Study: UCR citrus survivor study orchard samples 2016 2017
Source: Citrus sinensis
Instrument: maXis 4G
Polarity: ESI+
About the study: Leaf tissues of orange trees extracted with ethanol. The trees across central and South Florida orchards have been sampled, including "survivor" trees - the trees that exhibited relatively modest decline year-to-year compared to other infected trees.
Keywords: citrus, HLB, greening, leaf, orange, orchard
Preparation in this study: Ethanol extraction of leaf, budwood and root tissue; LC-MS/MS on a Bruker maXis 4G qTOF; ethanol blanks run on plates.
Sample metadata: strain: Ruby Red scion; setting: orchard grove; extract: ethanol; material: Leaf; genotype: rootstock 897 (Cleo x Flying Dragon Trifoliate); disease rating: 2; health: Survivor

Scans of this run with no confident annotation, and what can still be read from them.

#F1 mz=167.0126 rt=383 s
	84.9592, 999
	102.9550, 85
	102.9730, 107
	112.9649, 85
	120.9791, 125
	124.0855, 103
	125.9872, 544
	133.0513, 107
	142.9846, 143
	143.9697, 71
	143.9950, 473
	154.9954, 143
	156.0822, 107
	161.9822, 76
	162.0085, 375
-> Reads as inorganic or metal-containing ion.

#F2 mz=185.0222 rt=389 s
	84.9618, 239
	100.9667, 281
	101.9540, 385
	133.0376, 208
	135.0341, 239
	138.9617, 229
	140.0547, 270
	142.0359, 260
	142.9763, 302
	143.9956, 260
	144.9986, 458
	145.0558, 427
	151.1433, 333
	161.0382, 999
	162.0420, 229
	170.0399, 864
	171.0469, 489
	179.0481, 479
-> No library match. Formula: undetermined. Neutral losses: C3H6 to 142.9763.

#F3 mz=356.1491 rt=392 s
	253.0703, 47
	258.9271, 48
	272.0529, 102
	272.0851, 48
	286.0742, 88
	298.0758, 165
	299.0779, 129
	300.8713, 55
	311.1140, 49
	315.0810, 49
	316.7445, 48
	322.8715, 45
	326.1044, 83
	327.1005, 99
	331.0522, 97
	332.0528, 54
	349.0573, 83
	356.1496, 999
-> Best ion formula, uncertain: C20H22NO5+.

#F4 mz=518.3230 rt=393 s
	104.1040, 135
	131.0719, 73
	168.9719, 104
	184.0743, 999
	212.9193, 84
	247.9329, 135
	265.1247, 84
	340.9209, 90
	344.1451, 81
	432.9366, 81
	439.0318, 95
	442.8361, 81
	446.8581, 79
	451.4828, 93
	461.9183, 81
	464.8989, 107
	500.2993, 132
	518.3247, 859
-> A weak lead: LPC 18:3, C26H48NO7P, [M+H]+.

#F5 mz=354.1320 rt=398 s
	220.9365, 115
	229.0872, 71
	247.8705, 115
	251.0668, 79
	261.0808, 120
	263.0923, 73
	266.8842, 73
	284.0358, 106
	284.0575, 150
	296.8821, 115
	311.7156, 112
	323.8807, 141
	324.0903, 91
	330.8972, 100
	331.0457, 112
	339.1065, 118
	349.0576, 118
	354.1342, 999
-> Composition C20H20NO5+; not identified further. This scan alone may not settle the call.

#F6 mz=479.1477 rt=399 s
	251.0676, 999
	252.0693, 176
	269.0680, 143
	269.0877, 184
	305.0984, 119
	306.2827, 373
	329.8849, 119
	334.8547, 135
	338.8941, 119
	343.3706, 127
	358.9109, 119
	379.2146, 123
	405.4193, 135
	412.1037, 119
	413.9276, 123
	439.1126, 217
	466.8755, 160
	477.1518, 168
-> Best ion formula, uncertain: C28H24NaO6+. This scan alone may not settle the call. Much of the strong signal is not assigned to this ion.

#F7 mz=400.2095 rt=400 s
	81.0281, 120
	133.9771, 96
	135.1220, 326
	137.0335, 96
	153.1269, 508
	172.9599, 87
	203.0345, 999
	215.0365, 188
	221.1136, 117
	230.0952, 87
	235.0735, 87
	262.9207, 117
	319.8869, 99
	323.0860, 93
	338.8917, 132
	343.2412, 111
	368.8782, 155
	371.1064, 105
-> Likely formula C23H26O5 ([M+NH4]+, ion C23H30NO5+). This scan alone may not settle the call.
Assigned peaks: m/z 153.1269 C10H17O+ | m/z 203.0345 C11H7O4+

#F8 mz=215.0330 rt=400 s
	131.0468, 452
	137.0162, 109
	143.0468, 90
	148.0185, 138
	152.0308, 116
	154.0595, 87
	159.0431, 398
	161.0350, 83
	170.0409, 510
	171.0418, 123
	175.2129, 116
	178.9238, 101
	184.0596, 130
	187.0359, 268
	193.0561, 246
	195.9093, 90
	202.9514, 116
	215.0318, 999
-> Composition C12H7O4+; not identified further. This scan alone may not settle the call.

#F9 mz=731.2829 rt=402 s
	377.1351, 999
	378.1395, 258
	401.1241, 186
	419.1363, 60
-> Best ion formula, uncertain: C42H44NaO10+.
Assigned peaks: m/z 401.1241 C21H21O8+

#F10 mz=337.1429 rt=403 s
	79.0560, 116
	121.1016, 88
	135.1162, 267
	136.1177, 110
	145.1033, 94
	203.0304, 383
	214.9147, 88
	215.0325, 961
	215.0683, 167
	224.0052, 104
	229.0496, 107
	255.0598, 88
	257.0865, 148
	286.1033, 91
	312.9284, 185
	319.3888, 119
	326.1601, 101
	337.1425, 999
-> Best ion formula, uncertain: C21H21O4+.
Candidates, with the chance of each: 6',7'-Dihydroxybergamottin, CC(=CCOc1c2ccoc2cc2oc(=O)ccc12)CCC(O)C(C)(C)O as [M+H-2H2O]+, p=10% | CC(C)=CCCC(C)=CCc1c2occc2cc2c3c(c(=O)oc12)O3 as [M+H]+, p=9% | C=CC(C)=CC(C=C(C)C)c1c2occc2c(O)c2ccc(=O)oc12 as [M+H]+, p=4% | something else, p=77%
Assigned peaks: m/z 121.1016 C9H13+ | m/z 135.1162 C10H15+ | m/z 215.0325 C12H7O4+ | m/z 215.0683 C13H11O3+ | m/z 229.0496 C13H9O4+ | m/z 337.1425 C21H21O4+ (precursor)

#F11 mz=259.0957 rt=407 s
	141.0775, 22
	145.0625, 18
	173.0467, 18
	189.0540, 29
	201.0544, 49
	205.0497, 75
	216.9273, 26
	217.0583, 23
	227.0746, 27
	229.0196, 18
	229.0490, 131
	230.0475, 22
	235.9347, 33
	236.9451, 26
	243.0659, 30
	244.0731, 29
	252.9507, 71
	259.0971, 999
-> [M+H]+ of C15H14O4; a weak lead is Xanthoxyletin, COc1c2c(cc3oc(=O)ccc13)OC(C)(C)C=C2 or something close to it.

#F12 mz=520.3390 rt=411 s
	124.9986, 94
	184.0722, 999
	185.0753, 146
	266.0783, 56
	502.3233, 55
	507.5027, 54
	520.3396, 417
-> Likely formula C26H50NO7P ([M+H]+, ion C26H51NO7P+). Class: Glycerophospholipids. This scan alone may not settle the call.
Assigned peaks: m/z 124.9986 C2H6O4P+ | m/z 184.0722 C5H15NO4P+ | m/z 266.0783 C9H17NO6P+ | m/z 520.3396 C26H51NO7P+ (precursor)

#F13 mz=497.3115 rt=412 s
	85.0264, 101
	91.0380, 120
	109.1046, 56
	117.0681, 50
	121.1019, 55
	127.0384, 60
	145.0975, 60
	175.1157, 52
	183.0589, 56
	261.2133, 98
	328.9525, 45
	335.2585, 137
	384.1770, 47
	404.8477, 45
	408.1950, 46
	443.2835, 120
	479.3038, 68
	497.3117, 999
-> Best ion formula, uncertain: C27H45O8+.

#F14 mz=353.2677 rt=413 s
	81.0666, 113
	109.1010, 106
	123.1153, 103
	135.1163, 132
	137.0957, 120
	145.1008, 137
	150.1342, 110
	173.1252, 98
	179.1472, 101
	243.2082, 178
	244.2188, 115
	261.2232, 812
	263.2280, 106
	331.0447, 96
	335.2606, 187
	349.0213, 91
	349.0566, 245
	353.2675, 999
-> Likely formula C21H36O4 ([M+H]+, ion C21H37O4+).
Assigned peaks: m/z 109.1010 C8H13+ | m/z 123.1153 C9H15+ | m/z 135.1163 C10H15+ | m/z 137.0957 C9H13O+ | m/z 145.1008 C11H13+ | m/z 243.2082 C18H27+ | m/z 261.2232 C18H29O+ loss of C3H8O3 | m/z 335.2606 C21H35O3+ loss of H2O | m/z 353.2675 C21H37O4+ (precursor)

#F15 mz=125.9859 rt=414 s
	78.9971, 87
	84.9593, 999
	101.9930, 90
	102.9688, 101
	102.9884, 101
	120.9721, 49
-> Best ion formula, uncertain: C3H6Cl2N+. This scan alone may not settle the call.
Assigned peaks: m/z 84.9593 CH3Cl2+ loss of C2H3N

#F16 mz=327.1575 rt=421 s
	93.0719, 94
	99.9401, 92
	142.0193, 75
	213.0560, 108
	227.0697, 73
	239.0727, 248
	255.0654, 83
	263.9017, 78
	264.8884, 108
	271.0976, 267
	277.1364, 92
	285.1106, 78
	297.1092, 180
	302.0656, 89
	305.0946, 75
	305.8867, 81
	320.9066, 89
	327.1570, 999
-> Best ion formula, uncertain: C20H23O4+.

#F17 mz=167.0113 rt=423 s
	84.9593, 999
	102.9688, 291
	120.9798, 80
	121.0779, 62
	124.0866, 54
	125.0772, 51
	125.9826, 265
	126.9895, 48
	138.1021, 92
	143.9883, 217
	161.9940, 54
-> Likely calcium adduct ion: CaC5H7N2O2+.

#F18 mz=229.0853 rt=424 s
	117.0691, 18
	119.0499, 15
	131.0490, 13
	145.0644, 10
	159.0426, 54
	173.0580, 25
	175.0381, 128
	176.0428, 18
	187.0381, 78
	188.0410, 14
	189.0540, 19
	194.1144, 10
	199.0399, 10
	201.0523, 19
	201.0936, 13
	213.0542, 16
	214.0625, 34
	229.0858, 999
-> Likely formula C14H12O3 ([M+H]+, ion C14H13O3+). Class: Coumarins and derivatives.
Candidates for C14H12O3 [M+H]+, with the chance of each: Seselin, CC1(C)C=Cc2c(ccc3ccc(=O)oc23)O1, p=9% | angenomalin, C=C(C)C1Cc2c(ccc3ccc(=O)oc23)O1, p=7% | something else, p=84%
Assigned peaks: m/z 117.0691 C9H9+ | m/z 119.0499 C8H7O+ | m/z 131.0490 C9H7O+ loss of C5H6O2 | m/z 145.0644 C10H9O+ loss of C4H4O2 | m/z 159.0426 C10H7O2+ loss of C4H6O | m/z 173.0580 C11H9O2+ loss of C3H4O | m/z 175.0381 C10H7O3+ loss of C4H6 | m/z 187.0381 C11H7O3+ loss of C3H6 | m/z 189.0540 C11H9O3+ loss of C3H4 | m/z 199.0399 C12H7O3+ loss of C2H6 | m/z 213.0542 C13H9O3+ loss of CH4 | m/z 229.0858 C14H13O3+ (precursor)

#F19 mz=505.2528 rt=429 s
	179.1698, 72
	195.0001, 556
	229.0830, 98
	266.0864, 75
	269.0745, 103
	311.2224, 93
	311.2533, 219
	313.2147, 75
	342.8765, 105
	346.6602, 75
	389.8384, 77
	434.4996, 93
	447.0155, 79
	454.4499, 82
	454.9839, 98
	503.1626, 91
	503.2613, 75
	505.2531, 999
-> Best ion formula, uncertain: C22H43NaO9P+. This scan alone may not settle the call.

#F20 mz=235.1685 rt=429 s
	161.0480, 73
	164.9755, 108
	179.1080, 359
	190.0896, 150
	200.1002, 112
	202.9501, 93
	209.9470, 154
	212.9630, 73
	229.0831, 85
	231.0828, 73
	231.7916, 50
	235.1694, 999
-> Composition C15H23O2+; not identified further. This scan alone may not settle the call.

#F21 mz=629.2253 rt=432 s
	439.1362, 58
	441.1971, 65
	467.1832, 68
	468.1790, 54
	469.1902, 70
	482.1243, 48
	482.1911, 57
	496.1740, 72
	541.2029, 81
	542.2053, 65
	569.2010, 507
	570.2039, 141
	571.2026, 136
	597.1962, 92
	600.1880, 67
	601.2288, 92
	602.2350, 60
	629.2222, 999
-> Best ion formula, uncertain: C30H38NaO13+. This scan alone may not settle the call.
Assigned peaks: m/z 597.1962 C29H34NaO12+ loss of CH4O | m/z 601.2288 C29H38NaO12+ loss of CO | m/z 629.2222 C30H38NaO13+ (precursor)

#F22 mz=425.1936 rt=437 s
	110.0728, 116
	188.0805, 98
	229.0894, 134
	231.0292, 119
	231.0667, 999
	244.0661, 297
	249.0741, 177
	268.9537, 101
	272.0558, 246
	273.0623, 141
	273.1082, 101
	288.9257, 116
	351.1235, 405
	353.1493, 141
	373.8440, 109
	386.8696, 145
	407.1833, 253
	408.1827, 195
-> Best ion formula, uncertain: C25H29O6+. This scan alone may not settle the call.
Assigned peaks: m/z 231.0292 C12H7O5+ | m/z 231.0667 C13H11O4+ | m/z 249.0741 C13H13O5+ | m/z 351.1235 C21H19O5+ loss of C4H10O | m/z 407.1833 C25H27O5+ loss of H2O

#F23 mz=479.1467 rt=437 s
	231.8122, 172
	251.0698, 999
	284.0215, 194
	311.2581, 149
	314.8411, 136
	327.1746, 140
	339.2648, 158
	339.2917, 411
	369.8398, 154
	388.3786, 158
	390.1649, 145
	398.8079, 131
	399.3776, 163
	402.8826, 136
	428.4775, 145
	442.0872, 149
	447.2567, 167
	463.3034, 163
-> Best ion formula, uncertain: C28H24NaO6+. This scan alone may not settle the call. Much of the strong signal is not assigned to this ion.

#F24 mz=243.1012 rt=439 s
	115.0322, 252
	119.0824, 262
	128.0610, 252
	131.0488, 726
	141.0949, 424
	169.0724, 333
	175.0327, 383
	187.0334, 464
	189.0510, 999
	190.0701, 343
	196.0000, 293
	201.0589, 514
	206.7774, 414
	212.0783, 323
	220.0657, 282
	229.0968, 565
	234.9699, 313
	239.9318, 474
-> Composition C15H15O3+; not identified further. This scan alone may not settle the call.

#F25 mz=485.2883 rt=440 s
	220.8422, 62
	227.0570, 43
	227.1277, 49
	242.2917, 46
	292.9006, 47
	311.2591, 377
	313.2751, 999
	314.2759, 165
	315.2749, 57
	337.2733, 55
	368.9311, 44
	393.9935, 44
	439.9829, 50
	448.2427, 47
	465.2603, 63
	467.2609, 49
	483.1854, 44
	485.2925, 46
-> Probably LPG 16:0, C22H45O9P, as [M+H]+.
Assigned peaks: m/z 227.1277 C12H19O4+ | m/z 311.2591 C19H35O3+ | m/z 313.2751 C19H37O3+ | m/z 337.2733 C21H37O3+ | m/z 485.2925 C22H46O9P+ (precursor)
